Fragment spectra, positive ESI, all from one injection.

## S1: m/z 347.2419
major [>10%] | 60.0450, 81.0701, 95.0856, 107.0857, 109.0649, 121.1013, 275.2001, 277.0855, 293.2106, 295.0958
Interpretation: Mass differences fit 3 H2O to 293.2106. Fragments with one fitting formula: 107.0857 C8H11+, 95.0856 C7H11+, 81.0701 C6H9+, 60.0450 C2H6NO+. Retention time: 3.0 min.

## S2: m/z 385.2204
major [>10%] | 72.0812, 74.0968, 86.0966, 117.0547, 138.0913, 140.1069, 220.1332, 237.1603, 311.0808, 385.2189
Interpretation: Fragments with one fitting formula: 117.0547 C5H9O3+, 86.0966 C5H12N+, 74.0968 C4H12N+, 72.0812 C4H10N+. Retention time: 3.1 min.

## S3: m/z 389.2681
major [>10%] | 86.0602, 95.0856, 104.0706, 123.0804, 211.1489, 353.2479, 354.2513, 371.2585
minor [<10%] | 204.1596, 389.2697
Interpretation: Composition C24H37O4+; not identified further. Much of the strong signal is not assigned to this ion. Retention time: 3.1 min.

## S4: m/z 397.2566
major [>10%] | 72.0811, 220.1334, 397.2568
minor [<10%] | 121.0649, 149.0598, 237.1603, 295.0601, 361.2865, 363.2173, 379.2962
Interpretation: Fragments with one fitting formula: 72.0811 C4H10N+. Retention time: 3.1 min.

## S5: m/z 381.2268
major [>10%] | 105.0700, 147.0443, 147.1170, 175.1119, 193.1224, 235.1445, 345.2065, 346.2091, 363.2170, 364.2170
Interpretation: Mass differences fit H2O to 363.2170, 2 H2O to 345.2065. Fragments with one fitting formula: 147.1170 C11H15+, 105.0700 C8H9+. Formula candidates: C22H29N4O2+ (88% of fragment height). Retention time: 3.1 min.

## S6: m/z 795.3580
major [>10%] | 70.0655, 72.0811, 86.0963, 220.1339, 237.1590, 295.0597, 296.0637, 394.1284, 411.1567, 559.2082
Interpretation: Fragments with one fitting formula: 86.0963 C5H12N+, 72.0811 C4H10N+, 70.0655 C4H8N+. Retention time: 3.1 min.

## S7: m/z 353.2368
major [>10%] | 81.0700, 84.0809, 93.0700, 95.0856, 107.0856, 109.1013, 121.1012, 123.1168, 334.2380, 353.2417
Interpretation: Fragments with one fitting formula: 123.1168 C9H15+, 109.1013 C8H13+, 107.0856 C8H11+, 95.0856 C7H11+, 93.0700 C7H9+, 84.0809 C5H10N+, 81.0700 C6H9+. Retention time: 3.1 min.

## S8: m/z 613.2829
major [>10%] | 70.0654 [C4H8N+], 86.0965 [C5H12N+], 126.0220 [C2H8NO3S+], 209.1328, 319.2416, 337.2523, 462.2677, 463.2704, 480.2782, 498.2899 [C23H48NO6S2+]
Interpretation: Tentatively 3-Sulfocholyltaurine, CC(CCC(=O)NCCS(=O)(=O)O)C1CCC2C3C(O)CC4CC(OS(=O)(=O)O)CCC4(C)C3CC(O)C12C or a related isomer (C26H45NO10S2, [M+NH4]+). Likely class: Steroids and steroid derivatives. Retention time: 3.1 min.
Possible structures for C26H45NO10S2 [M+NH4]+ (probability): 3-Sulfocholyltaurine, CC(CCC(=O)NCCS(=O)(=O)O)C1CCC2C3C(O)CC4CC(OS(=O)(=O)O)CCC4(C)C3CC(O)C12C, p=0.28 | CC(CCC(=O)NCCS(=O)(=O)O)C1CCC2C3C(OS(=O)(=O)O)CC4CC(O)CCC4(C)C3CC(O)C12C, p=0.14 | CC(CCC(=O)NCCS(=O)(=O)O)C1CCC2C3C(O)CC4CC(O)CCC4(C)C3CC(OS(=O)(=O)O)C12C (in silico), p=0.03 | not listed, p=0.55

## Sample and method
Source: Mus musculus
Acquired on: Q Exactive
Preparation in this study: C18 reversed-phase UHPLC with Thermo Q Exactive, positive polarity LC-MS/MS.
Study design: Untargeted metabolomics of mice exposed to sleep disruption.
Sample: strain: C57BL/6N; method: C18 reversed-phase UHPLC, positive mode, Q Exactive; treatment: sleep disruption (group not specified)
Study: ONR MouseStudy
Accession: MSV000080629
